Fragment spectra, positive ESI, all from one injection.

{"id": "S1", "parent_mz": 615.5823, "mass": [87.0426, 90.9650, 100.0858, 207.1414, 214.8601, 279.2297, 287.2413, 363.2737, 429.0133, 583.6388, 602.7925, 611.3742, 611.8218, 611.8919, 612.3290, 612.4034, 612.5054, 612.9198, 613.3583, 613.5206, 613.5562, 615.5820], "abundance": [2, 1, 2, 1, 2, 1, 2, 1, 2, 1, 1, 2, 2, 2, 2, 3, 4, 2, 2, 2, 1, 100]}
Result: Best ion formula, uncertain: C38H76N2NaO2+. Another ion of the same compound would help confirm this. It comes off at 10.8 min.

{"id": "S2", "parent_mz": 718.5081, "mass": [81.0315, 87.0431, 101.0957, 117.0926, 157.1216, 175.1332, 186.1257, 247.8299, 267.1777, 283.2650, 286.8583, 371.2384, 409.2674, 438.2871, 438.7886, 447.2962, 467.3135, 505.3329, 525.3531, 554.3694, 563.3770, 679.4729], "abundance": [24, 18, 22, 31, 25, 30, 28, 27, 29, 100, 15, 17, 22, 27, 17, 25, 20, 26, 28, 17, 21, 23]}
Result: Low-mass fragments fit 87.0431 C4H7O2+. No formula scored well. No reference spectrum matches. It comes off at 10.8 min.

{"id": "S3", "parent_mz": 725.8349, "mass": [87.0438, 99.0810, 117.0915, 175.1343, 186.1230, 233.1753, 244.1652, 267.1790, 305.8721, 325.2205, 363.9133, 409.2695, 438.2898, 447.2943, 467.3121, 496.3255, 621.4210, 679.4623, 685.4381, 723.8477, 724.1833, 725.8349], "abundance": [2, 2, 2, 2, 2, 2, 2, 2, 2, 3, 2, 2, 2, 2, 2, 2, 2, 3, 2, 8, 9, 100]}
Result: Low-mass fragments fit 117.0915 C6H13O2+, 99.0810 C6H11O+, 87.0438 C4H7O2+. No formula scored well. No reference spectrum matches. It comes off at 10.8 min.

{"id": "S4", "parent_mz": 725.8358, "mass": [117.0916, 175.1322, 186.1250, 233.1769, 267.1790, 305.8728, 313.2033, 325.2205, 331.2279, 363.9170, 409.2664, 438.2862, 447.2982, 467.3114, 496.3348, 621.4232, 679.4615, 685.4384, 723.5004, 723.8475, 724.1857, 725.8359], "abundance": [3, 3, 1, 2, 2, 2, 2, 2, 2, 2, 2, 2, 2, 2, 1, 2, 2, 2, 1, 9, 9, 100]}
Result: Low-mass fragments fit 117.0916 C6H13O2+. No formula scored well. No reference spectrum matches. It comes off at 10.9 min.

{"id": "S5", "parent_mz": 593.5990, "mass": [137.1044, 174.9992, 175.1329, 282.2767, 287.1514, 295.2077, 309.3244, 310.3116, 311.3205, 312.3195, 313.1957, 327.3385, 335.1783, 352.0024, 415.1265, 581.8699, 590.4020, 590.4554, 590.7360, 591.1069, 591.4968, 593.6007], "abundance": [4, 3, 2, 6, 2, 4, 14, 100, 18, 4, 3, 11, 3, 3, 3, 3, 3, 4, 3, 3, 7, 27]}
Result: Tentatively CCCCCCCCCCCCCCCCCC(=O)NCCNC(=O)CCCCCCCCCCCCCCCCC or a related isomer (C38H76N2O2, [M+H]+). A better scan would help confirm this. It comes off at 10.9 min.
Structure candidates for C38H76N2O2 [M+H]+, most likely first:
- CCCCCCCCCCCCCCCCCC(=O)NCCNC(=O)CCCCCCCCCCCCCCCCC: 63%
- CC(C)CCCCCCCCCCCCCCC(=O)NCCNC(=O)CCCCCCCCCCCCCCC(C)C: 4%
- none of these: 33%
Fragment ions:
- 309.3244 = C20H41N2+
- 310.3116 = C20H40NO+
- 593.6007 = C38H77N2O2+ (precursor)

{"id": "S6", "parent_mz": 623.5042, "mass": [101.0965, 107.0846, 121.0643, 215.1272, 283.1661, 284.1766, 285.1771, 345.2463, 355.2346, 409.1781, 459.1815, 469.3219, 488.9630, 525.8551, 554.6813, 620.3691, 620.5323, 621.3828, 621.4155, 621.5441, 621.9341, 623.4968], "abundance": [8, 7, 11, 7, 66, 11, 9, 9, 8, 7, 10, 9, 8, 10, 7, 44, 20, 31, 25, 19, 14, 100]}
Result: Low-mass fragments fit 107.0846 C8H11+, 101.0965 C6H13O+. No formula scored well. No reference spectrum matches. It comes off at 10.9 min.

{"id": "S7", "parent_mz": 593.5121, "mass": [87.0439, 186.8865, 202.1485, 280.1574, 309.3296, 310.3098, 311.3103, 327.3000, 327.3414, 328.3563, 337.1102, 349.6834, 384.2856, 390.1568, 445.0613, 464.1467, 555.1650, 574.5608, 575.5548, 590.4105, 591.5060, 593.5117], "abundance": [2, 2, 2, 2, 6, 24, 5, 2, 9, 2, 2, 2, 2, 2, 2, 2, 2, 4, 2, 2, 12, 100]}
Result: Low-mass fragments fit 87.0439 C4H7O2+. No formula scored well. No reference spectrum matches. It comes off at 11.0 min.

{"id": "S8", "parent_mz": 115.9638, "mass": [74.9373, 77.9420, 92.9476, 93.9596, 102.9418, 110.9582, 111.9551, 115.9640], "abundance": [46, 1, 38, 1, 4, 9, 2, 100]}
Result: Reads as inorganic or metal-containing ion. It comes off at 11.1 min.

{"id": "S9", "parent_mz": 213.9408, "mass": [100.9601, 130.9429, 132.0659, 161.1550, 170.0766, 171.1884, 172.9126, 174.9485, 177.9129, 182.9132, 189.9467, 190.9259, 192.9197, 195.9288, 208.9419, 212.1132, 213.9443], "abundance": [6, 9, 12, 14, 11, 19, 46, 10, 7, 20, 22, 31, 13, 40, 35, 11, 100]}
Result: Reads as inorganic or metal-containing ion. It comes off at 11.1 min.

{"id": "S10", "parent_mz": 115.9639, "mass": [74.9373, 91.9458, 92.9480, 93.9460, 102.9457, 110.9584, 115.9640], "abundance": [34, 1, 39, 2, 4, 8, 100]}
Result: Reads as inorganic or metal-containing ion. It comes off at 11.1 min.

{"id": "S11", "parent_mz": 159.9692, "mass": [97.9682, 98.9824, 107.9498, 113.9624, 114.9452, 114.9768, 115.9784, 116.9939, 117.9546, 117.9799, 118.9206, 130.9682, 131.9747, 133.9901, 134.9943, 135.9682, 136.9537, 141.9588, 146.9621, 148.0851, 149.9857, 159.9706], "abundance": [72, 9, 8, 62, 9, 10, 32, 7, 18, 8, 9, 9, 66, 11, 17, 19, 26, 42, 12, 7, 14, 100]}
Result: Reads as inorganic or metal-containing ion. It comes off at 11.1 min.

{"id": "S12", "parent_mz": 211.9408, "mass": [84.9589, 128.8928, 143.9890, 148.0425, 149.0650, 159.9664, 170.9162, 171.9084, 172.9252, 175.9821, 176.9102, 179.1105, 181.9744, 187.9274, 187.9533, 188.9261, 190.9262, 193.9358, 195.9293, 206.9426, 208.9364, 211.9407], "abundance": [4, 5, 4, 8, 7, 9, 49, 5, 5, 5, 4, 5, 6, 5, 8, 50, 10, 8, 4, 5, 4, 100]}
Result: Reads as inorganic or metal-containing ion. It comes off at 11.1 min.

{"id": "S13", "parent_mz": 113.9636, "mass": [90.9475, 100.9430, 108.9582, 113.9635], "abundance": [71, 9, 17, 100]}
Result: Probably not a sample metabolite as such: iron adduct ion, FeC2H4NO+. It comes off at 11.1 min.

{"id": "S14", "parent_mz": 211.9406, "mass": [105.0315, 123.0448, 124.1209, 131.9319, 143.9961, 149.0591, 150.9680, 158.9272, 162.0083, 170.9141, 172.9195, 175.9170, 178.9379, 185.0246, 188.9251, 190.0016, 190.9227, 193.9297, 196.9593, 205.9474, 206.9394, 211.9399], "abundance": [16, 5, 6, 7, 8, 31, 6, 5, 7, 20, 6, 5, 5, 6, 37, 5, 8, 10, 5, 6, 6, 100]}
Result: Reads as inorganic or metal-containing ion. It comes off at 11.1 min.

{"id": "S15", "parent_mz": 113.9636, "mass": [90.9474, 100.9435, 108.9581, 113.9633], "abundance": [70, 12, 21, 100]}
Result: Reads as inorganic or metal-containing ion. It comes off at 11.1 min.

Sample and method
Source: Homo sapiens
Instrument: maXis
Sample: material: feces
Title: Danone fermentation study
Keywords: fecal, fermentation, fermented foods
